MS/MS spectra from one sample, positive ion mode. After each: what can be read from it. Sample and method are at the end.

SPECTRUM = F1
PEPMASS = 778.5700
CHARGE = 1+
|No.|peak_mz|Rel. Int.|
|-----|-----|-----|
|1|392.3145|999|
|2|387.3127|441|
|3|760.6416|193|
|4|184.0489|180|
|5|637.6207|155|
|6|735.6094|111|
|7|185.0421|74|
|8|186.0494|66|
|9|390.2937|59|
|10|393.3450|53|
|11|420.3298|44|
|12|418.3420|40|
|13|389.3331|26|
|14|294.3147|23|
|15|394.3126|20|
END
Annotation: Tentative composition C45H81NO7P+. A better scan would help confirm this. Eluted at 52.9 min.
Fragment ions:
  387.3127 C25H41NO2+•
  392.3145 C24H42NO3+

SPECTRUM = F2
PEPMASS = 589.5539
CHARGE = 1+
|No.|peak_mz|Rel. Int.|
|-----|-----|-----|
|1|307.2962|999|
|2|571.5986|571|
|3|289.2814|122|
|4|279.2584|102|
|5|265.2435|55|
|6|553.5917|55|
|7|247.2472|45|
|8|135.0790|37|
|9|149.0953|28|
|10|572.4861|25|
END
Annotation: The ion is C39H73O3+. A better scan would help confirm this. Some main peaks are unassigned, so the spectrum may be mixed. Eluted at 53.0 min.

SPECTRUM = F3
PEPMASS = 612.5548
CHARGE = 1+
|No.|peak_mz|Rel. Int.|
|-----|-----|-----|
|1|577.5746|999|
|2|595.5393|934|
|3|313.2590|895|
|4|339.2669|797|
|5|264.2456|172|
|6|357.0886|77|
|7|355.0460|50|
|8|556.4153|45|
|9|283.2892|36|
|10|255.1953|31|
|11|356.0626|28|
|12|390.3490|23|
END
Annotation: The ion is C37H74NO5+. A better scan would help confirm this. Some main peaks are unassigned, so the spectrum may be mixed. Eluted at 53.1 min.

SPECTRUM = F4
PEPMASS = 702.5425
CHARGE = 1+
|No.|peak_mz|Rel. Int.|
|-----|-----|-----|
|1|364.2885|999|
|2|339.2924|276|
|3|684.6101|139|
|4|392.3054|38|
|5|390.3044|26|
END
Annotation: Tentative composition C39H77NO7P+. A better scan would help confirm this. Eluted at 52.6 min.
Fragment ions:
  339.2924 C24H37N+•

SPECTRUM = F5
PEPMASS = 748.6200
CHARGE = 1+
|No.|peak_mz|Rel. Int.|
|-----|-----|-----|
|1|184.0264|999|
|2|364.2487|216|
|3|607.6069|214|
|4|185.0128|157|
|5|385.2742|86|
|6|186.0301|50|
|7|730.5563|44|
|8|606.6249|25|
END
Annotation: The ion is C42H87NO7P+. A better scan would help confirm this. Some main peaks are unassigned, so the spectrum may be mixed. Eluted at 52.5 min.

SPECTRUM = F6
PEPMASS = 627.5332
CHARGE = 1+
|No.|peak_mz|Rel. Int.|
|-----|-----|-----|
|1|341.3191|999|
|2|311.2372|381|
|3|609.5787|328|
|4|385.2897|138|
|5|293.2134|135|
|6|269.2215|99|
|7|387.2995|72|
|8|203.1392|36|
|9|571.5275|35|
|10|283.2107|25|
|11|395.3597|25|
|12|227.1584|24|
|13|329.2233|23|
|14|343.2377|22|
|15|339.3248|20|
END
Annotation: Ion C41H71O4+, likely [M+H-H2O]+ of C41H72O5; structure open. Likely class: Glycerolipids. A better scan would help confirm this. Eluted at 52.6 min.
Fragment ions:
  311.2372 C22H31O+
  341.3191 C25H41+

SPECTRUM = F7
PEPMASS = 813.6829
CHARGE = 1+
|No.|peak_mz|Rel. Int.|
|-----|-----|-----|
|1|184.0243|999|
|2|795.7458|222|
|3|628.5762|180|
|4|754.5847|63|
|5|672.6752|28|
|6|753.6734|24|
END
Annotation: Tentative composition C47H94N2O6P+. Eluted at 52.8 min.

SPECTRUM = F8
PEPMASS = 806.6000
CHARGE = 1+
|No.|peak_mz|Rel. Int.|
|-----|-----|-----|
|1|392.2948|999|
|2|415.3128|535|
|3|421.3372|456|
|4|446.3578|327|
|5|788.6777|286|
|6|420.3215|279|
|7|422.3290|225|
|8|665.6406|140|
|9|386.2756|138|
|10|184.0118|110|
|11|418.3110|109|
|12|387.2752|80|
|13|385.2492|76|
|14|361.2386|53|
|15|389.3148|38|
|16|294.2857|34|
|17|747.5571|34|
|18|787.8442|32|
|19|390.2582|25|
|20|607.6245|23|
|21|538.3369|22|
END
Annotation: Tentative composition C47H85NO7P+. A better scan would help confirm this. Eluted at 52.7 min.
Fragment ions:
  361.2386 C22H33O4+
  385.2492 C21H38O4P+
  392.2948 C27H38NO+
  418.3110 C29H40NO+
  420.3215 C22H47NO4P+

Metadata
Sample origin: Homo sapiens
Acquired on: LTQ Orbitrap Velos
Preparation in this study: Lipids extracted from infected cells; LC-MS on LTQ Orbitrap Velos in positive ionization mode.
Sample metadata: strain: 2B4; dose: MOI 5; time: 48 h post-infection; treatment: icSARS-CoV infection; material: cells; method: lipidomics, positive ionization, LTQ Orbitrap Velos
Dataset: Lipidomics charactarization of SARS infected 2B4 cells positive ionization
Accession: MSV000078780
